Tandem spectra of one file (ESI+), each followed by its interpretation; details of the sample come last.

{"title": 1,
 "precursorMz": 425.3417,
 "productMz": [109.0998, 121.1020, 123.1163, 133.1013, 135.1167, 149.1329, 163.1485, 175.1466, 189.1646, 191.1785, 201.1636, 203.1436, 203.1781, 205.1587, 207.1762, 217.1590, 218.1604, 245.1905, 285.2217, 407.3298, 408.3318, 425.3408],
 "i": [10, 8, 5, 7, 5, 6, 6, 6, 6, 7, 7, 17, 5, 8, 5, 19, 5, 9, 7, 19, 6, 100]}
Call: C29H45O2+; most likely C29H44O2 as [M+H]+. No structure assigned. Confidence 0.82. RT 7.8 min.
Peaks:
  121.1020: C9H13+
  123.1163: C9H15+
  133.1013: C10H13+
  135.1167: C10H15+
  149.1329: C11H17+
  163.1485: C12H19+
  189.1646: C14H21+
  191.1785: C14H23+
  201.1636: C15H21+
  203.1436: C14H19O+
  205.1587: C14H21O+
  217.1590: C15H21O+
  245.1905: C17H25O+
  285.2217: C20H29O+
  407.3298: C29H43O+ (loss of H2O)
  425.3408: C29H45O2+ (precursor)

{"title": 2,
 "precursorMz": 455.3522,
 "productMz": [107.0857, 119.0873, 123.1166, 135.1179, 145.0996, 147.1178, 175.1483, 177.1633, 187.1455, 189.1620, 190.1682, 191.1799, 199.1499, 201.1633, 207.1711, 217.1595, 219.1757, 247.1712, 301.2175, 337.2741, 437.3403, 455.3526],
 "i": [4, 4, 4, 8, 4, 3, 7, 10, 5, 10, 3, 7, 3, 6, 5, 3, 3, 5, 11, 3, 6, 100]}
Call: C30H47O3+; most likely C30H46O3 as [M+H]+. No structure assigned. RT 8.1 min.

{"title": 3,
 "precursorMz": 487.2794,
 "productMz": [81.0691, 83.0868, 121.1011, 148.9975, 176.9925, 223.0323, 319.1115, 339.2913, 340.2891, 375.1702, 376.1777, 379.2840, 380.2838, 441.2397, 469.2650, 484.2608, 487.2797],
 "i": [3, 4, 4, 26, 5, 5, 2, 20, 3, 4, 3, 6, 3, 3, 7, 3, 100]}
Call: Composition C23H45NaO7P+; not identified further. This scan alone may not settle the call. RT 8.2 min.

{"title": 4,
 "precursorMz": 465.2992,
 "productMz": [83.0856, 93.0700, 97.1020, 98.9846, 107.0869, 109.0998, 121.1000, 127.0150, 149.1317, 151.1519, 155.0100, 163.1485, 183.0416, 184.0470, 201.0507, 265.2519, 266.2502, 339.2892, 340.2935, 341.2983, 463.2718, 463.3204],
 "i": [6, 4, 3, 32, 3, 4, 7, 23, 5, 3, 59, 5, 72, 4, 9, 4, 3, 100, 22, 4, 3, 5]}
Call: [M+H]+ of C23H45O7P; a weak lead is CCCCCCCCC=CCCCCCCCC(=O)OCC(O)COP(=O)(O)OCC or something close to it. Confidence 0.51. RT 8.2 min.
Peaks:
  83.0856: C6H11+
  98.9846: H4O4P+
  127.0150: C2H8O4P+
  149.1317: C11H17+
  155.0100: C3H8O5P+
  163.1485: C12H19+
  183.0416: C5H12O5P+
  265.2519: C18H33O+
  339.2892: C21H39O3+
Chance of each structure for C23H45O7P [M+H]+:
  CCCCCCCCC=CCCCCCCCC(=O)OCC(O)COP(=O)(O)OCC: 0.51
  CCCCCCCCC=CCCCCCCCC(=O)OCC(O)COP(=O)(OC)OC: 0.10
  none of these: 0.39

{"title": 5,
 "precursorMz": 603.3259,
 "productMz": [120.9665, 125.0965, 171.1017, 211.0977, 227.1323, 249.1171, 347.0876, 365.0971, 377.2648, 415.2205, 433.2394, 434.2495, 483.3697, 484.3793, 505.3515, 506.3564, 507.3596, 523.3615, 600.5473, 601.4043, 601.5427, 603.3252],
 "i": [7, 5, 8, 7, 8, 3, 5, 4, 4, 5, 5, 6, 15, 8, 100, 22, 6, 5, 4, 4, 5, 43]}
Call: Tentatively the lipid PA 25:1;O2 (C28H53O10P, [M+Na]+). Confidence 0.62. RT 8.2 min.
Peaks:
  125.0965: C8H13O+
  171.1017: C9H15O3+
  347.0876: C12H21NaO8P+
  365.0971: C12H23NaO9P+
  377.2648: C21H38NaO4+
  415.2205: C19H37NaO6P+
  505.3515: C28H50NaO6+ (loss of H3PO4)
  523.3615: C28H52NaO7+ (loss of HPO3)
  603.3252: C28H53NaO10P+ (precursor)

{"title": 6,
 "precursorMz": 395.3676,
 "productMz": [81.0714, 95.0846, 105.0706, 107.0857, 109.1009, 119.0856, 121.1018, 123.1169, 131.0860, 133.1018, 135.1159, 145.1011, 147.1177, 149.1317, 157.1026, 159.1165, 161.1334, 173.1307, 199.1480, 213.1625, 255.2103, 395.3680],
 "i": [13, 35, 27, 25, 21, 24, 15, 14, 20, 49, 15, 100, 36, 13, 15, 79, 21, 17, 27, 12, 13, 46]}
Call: Best ion formula, uncertain: C29H47+. Confidence 0.88. RT 8.4 min.
Peaks:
  95.0846: C7H11+
  105.0706: C8H9+
  107.0857: C8H11+
  109.1009: C8H13+
  119.0856: C9H11+
  121.1018: C9H13+
  123.1169: C9H15+
  131.0860: C10H11+
  133.1018: C10H13+
  135.1159: C10H15+
  145.1011: C11H13+
  147.1177: C11H15+
  149.1317: C11H17+
  159.1165: C12H15+
  199.1480: C15H19+
  255.2103: C19H27+
  395.3680: C29H47+ (precursor)
Chance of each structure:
  Ikshusterol, CCC(CCC(C)C1CCC2C3C(O)C=C4CC(O)CCC4(C)C3CCC12C)C(C)C as [M+H-2H2O]+: 0.19
  Stigmast-4-ene-3,6-diol, CCC(CCC(C)C1CCC2C3CC(O)C4=CC(O)CCC4(C)C3CCC12C)C(C)C as [M+H-2H2O]+: 0.04
  CCC(CCC(C)C1CCC2C3C=CC4=CC=CCC4(C)C3CCC12C)C(C)C as [M+H]+: 0.04
  none of these: 0.73

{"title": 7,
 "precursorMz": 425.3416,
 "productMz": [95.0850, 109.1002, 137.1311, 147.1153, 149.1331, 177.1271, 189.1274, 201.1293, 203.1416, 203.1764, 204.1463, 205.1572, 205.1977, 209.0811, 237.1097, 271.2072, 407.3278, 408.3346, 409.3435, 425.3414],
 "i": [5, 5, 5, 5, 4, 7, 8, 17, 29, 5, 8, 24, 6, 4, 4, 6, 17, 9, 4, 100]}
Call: Best ion formula, uncertain: C29H45O2+. This scan alone may not settle the call. RT 8.5 min.

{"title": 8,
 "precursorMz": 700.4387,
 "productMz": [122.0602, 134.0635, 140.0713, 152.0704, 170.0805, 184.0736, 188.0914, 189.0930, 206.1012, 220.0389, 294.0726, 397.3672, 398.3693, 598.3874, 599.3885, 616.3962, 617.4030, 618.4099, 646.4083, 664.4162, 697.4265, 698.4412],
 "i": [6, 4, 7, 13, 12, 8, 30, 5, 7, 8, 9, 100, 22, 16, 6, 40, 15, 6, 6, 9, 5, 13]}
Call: Small ions: 152.0704 C8H10NO2+, 122.0602 C7H8NO+. Formula: undetermined. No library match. RT 8.7 min.

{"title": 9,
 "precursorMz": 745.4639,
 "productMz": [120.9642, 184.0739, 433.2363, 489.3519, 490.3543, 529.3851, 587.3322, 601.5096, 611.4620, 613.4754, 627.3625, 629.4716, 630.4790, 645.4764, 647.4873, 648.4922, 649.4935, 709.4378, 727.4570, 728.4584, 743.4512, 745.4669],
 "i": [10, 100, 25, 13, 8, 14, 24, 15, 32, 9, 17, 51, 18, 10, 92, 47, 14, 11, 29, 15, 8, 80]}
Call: Mass differences fit H3PO4 to 647.4873. Formula: undetermined. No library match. RT 8.7 min.

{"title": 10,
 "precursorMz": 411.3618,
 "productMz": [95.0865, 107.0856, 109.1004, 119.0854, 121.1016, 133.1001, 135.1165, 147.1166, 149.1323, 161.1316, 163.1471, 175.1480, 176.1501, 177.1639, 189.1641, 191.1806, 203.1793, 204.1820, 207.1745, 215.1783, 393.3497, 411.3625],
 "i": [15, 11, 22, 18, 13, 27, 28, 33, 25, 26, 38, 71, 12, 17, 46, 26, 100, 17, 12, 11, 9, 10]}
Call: C29H47O+; most likely C29H46O as [M+H]+. No structure assigned. Confidence 0.82. RT 8.8 min.
Peaks:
  95.0865: C7H11+
  107.0856: C8H11+
  109.1004: C8H13+
  119.0854: C9H11+
  121.1016: C9H13+
  133.1001: C10H13+
  135.1165: C10H15+
  147.1166: C11H15+
  149.1323: C11H17+
  161.1316: C12H17+
  163.1471: C12H19+
  175.1480: C13H19+
  177.1639: C13H21+
  189.1641: C14H21+
  203.1793: C15H23+
  207.1745: C14H23O+
  411.3625: C29H47O+ (precursor)
Chance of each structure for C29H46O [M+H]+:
  CC1(C)CCC2CCC3(C)C(=CCC4C5(C)CCC(=O)C(C)(C)C5CCC43C)C2C1: 0.29
  CC1CCC2(C)CCC3(C)C(=CCC4C5(C)CCC(=O)C(C)C5CCC43C)C2C1C: 0.03
  none of these: 0.68

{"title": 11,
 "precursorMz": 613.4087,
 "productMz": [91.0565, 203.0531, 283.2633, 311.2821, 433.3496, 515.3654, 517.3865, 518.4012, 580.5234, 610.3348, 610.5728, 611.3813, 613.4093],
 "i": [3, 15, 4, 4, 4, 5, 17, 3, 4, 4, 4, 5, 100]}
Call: Best ion formula, uncertain: C35H58NaO7+. RT 8.9 min.

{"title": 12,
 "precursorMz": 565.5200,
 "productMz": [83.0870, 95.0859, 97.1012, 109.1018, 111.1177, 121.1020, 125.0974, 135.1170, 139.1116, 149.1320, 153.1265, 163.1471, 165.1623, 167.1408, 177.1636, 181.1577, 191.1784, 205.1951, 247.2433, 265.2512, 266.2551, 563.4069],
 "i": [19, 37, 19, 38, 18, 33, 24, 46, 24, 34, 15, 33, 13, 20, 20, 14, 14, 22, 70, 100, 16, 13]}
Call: Composition C36H69O4+; not identified further. Confidence 1.00. RT 9.1 min.
Peaks:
  95.0859: C7H11+
  97.1012: C7H13+
  109.1018: C8H13+
  111.1177: C8H15+
  121.1020: C9H13+
  135.1170: C10H15+
  139.1116: C9H15O+
  149.1320: C11H17+
  153.1265: C10H17O+
  163.1471: C12H19+
  177.1636: C13H21+
  181.1577: C12H21O+
  191.1784: C14H23+
  205.1951: C15H25+

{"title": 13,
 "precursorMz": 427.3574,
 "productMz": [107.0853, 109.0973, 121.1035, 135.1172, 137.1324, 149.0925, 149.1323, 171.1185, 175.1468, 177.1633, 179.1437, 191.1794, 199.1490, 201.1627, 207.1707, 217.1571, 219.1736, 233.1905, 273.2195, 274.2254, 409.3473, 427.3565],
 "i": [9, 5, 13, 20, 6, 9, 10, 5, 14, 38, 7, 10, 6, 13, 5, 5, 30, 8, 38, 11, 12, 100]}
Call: C29H47O2+; most likely C29H46O2 as [M+H]+. No structure assigned. Likely class: Prenol lipids. Confidence 0.94. RT 9.4 min.
Peaks:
  107.0853: C8H11+
  135.1172: C10H15+
  137.1324: C10H17+
  149.1323: C11H17+
  177.1633: C13H21+
  179.1437: C12H19O+
  191.1794: C14H23+
  199.1490: C15H19+
  219.1736: C15H23O+
  233.1905: C16H25O+
  409.3473: C29H45O+ (loss of H2O)
  427.3565: C29H47O2+ (precursor)

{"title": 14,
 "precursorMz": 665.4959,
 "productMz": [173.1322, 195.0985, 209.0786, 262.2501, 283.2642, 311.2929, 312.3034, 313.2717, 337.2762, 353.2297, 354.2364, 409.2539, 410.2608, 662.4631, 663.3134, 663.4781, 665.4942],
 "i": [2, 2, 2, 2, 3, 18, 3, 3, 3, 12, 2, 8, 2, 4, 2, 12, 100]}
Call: Best ion formula, uncertain: C37H70NaO8+. RT 9.5 min.

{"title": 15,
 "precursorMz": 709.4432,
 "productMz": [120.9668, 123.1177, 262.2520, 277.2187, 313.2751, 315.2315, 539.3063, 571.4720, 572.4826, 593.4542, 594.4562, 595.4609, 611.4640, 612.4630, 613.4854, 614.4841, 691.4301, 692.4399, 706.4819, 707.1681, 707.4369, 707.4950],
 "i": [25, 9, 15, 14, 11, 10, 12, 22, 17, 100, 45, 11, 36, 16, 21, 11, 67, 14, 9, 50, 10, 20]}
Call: Best ion formula, uncertain: C37H67NaO9P+. RT 10.3 min.

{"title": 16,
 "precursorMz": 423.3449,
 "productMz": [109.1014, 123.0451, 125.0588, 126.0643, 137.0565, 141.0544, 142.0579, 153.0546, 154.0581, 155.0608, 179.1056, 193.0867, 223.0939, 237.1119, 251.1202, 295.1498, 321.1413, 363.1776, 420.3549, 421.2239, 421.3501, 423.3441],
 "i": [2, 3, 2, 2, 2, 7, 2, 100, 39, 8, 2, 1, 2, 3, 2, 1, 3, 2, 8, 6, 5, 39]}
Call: Best ion formula, uncertain: C24H48NaO4+. RT 10.5 min.

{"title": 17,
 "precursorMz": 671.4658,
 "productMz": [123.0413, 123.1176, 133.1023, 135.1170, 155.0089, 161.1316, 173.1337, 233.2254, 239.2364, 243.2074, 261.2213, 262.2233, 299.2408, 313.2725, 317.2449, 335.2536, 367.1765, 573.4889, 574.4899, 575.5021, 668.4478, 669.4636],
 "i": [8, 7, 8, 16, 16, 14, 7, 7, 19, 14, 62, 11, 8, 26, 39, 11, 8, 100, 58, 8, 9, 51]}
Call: Probably PA 34:3, C37H67O8P, as [M+H]+. This scan alone may not settle the call. Confidence 0.88. RT 10.8 min.
Peaks:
  123.1176: C9H15+
  135.1170: C10H15+
  161.1316: C12H17+
  233.2254: C17H29+
  239.2364: C16H31O+
  261.2213: C18H29O+
  313.2725: C19H37O3+
  573.4889: C37H65O4+ (loss of H3PO4)
  575.5021: C37H67O4+ (loss of HO4P)

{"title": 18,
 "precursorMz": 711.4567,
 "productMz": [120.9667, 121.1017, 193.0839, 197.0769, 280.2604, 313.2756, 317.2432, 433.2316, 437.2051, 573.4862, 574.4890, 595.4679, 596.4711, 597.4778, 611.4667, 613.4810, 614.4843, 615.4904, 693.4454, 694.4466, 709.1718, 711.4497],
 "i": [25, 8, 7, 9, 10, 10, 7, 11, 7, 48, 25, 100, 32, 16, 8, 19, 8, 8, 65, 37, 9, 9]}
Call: Mass differences fit H2O to 693.4454. Small ions: 121.1017 C9H13+. Formula: undetermined. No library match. RT 10.8 min.

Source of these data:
Source given for the study: food metagenome
Instrument: maXis
Preparation in this study: Ethanol extraction; C18 reversed-phase UPLC with Bruker maXis Impact QTOF mass spectrometry.
Run details: method: C18 RP-UPLC, Bruker maXis Impact QTOF; extract: ethanol; material: food
Study: ONR - Human Diet - QTOF
